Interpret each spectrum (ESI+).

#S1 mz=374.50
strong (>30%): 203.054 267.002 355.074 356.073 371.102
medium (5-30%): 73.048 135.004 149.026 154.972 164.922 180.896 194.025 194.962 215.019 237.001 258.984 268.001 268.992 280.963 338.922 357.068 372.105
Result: Likely siloxane background ion. A better scan would help confirm this. Retention time: 162 s.

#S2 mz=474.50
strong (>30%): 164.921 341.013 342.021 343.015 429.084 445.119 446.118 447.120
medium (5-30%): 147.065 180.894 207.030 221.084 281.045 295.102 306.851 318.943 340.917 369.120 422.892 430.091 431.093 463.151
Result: Likely siloxane background ion. A better scan would help confirm this. Retention time: 162 s.

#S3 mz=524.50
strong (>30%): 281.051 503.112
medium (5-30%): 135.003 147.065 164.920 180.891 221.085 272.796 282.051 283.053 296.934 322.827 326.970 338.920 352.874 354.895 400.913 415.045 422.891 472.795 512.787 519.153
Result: Likely siloxane background ion. A better scan would help confirm this. Retention time: 160 s.

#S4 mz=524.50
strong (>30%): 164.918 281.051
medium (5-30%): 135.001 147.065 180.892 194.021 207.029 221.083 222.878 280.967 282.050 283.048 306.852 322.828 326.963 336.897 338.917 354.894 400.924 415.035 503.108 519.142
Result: Likely siloxane background ion. A better scan would help confirm this. Retention time: 161 s.

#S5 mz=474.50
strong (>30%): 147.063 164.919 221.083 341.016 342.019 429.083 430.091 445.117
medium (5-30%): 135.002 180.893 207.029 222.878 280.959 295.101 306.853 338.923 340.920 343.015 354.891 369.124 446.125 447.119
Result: Likely siloxane background ion. A better scan would help confirm this. Retention time: 161 s.

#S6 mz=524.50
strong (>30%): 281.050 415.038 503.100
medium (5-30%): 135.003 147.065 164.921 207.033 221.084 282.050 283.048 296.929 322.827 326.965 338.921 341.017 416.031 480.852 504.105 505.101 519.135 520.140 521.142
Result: Likely siloxane background ion. A better scan would help confirm this. Retention time: 162 s.

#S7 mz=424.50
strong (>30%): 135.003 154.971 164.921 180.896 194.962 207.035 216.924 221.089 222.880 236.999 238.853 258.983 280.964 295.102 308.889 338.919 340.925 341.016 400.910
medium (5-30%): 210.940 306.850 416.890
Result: Likely siloxane background ion. A better scan would help confirm this. Retention time: 161 s.

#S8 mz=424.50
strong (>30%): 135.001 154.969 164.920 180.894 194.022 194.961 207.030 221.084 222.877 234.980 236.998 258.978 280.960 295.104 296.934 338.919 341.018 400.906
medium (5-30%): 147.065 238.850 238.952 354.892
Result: Likely siloxane background ion. A better scan would help confirm this. Retention time: 162 s.

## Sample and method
Organism or sample type: Homo sapiens
MS platform: TripleTOF 5600+
Method: SWATH positive mode
Clinical group: NASH with hepatocellular carcinoma
Material: serum
Study: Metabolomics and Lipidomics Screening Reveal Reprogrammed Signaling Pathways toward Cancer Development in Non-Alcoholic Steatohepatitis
